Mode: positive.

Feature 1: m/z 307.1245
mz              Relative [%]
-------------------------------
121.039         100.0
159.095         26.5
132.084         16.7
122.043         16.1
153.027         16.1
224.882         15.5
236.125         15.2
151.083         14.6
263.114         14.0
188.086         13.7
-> Ion formula probably C17H20N2NaS+. This ion alone may not settle the call. Much of the strong signal is not assigned to this ion. Elutes at 3.5 min.

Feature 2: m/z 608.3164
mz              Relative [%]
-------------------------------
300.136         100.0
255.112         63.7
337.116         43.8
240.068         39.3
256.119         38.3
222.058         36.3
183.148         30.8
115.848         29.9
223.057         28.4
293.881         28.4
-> Ion formula probably C38H46N3S2+. This ion alone may not settle the call. Much of the strong signal is not assigned to this ion. Elutes at 3.7 min.

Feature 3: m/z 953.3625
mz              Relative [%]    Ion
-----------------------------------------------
303.029         100.0
638.213         60.0
636.221         56.5
383.035         51.4
291.166         48.4
301.030         45.1
385.038         44.9
637.228         30.9
209.122         25.1            C6H17N4O4+
639.214         18.4
-> Ion formula probably C50H54N6NaO12+. This ion alone may not settle the call. Confidence 0.59. Elutes at 4.2 min.

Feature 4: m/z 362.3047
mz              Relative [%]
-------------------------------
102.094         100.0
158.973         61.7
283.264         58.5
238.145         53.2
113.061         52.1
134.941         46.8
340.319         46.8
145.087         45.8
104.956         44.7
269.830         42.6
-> Ion formula probably C23H40NO2+. Much of the strong signal is not assigned to this ion. Elutes at 5.6 min.

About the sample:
Acquired on: maXis
Preparation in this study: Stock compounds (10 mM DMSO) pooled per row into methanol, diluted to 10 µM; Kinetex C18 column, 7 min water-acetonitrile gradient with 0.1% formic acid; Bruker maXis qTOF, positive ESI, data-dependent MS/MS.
Dose: 10 µM
Extract: methanol
Run type: standard
Dataset: NIH Pharmacologically Active Library
Repository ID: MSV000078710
